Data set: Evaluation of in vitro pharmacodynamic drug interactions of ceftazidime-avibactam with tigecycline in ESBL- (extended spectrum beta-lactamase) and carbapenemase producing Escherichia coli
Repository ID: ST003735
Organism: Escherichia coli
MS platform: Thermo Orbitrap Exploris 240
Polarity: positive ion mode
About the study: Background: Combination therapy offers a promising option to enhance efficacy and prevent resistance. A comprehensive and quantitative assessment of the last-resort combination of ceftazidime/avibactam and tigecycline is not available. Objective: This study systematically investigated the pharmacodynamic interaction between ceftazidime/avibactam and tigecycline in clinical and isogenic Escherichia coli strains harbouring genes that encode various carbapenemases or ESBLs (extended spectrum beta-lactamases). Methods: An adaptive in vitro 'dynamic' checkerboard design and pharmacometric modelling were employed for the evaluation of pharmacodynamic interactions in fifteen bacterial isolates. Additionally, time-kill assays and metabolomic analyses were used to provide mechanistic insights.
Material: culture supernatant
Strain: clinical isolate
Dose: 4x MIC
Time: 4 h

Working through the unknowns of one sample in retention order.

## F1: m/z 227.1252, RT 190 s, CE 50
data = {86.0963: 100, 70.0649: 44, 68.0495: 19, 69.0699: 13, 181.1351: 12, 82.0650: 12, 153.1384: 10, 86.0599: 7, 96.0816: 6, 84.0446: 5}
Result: Ion formula probably C8H15N6O2+. Another ion of the same compound would help confirm this. The spectrum may be mixed.
Peak assignments: m/z 86.0963 C5H12N+; m/z 86.0599 C4H8NO+; m/z 84.0446 C4H6NO+; m/z 82.0650 C5H8N+; m/z 70.0649 C4H8N+; m/z 68.0495 C4H6N+

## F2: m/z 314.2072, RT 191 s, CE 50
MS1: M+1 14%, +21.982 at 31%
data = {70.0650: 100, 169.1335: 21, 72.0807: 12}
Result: [M+H]+ of C15H27N3O4; a weak lead is Pro-Val-Val, CC(C)C(NC(=O)C(NC(=O)C1CCCN1)C(C)C)C(=O)O or something close to it.
Structure candidates for C15H27N3O4 [M+H]+, most likely first: Pro-Val-Val, CC(C)C(NC(=O)C(NC(=O)C1CCCN1)C(C)C)C(=O)O 0.67; none of these 0.33
Peak assignments: m/z 169.1335 C9H17N2O+; m/z 72.0807 C4H10N+; m/z 70.0650 C4H8N+

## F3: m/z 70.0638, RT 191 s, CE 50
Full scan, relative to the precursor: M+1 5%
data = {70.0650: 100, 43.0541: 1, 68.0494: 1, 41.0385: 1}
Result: Ion formula probably C4H8N+.
Peak assignments: m/z 70.0650 precursor; m/z 43.0541 C3H7+; m/z 41.0385 C3H5+

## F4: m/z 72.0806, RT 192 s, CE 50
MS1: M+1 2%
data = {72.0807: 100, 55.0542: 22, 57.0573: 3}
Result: The ion is C4H10N+.
Peak assignments: m/z 72.0807 precursor; m/z 55.0542 C4H7+

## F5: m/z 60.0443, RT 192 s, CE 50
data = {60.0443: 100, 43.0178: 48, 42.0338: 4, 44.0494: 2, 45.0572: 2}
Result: The ion is C2H6NO+. May be an in-source fragment.
Peak assignments: m/z 60.0443 precursor; m/z 43.0178 C2H3O+; m/z 42.0338 C2H4N+

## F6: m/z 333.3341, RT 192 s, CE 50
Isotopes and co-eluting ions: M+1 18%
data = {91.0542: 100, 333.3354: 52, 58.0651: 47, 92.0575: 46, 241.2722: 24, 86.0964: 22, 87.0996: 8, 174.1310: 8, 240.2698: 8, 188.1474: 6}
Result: [M]+ of C23H42N; probably Benzyl-dimethyl-tetradecylammonium, CCCCCCCCCCCCCC[N+](C)(C)Cc1ccccc1 or a near isomer. The selected precursor is its M+1 isotope peak.

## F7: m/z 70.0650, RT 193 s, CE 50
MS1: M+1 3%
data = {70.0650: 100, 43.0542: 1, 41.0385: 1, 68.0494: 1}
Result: The ion is C4H8N+. May be an in-source fragment.
Peak assignments: m/z 70.0650 precursor; m/z 43.0542 C3H7+; m/z 41.0385 C3H5+

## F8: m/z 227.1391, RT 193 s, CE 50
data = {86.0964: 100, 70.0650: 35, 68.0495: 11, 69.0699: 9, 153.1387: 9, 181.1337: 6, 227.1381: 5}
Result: Ion C11H19N2O3+, likely [M+H]+ of C11H18N2O3; structure open. The spectrum may be mixed.
Structure candidates for C11H18N2O3 [M+H]+, most likely first: CCC(C)C1NC(=O)C2C(O)CCN2C1=O 0.08; CCC(C)C1NC(=O)C2CCC(O)N2C1=O 0.05; cyclo(2-Hydroxy-Pro-Leu), CC(C)CC1NC(=O)C2(O)CCCN2C1=O 0.04; Staphyloamide A, CCC(C)C1NC(=O)C2(O)CCCN2C1=O 0.04; CC(C)CC1NC(=O)C2C(O)CCN2C1=O 0.03; none of these 0.76
Peak assignments: m/z 227.1381 precursor; m/z 181.1337 C10H17N2O+; m/z 153.1387 C9H17N2+; m/z 86.0964 C5H12N+; m/z 70.0650 C4H8N+; m/z 69.0699 C5H9+; m/z 68.0495 C4H6N+
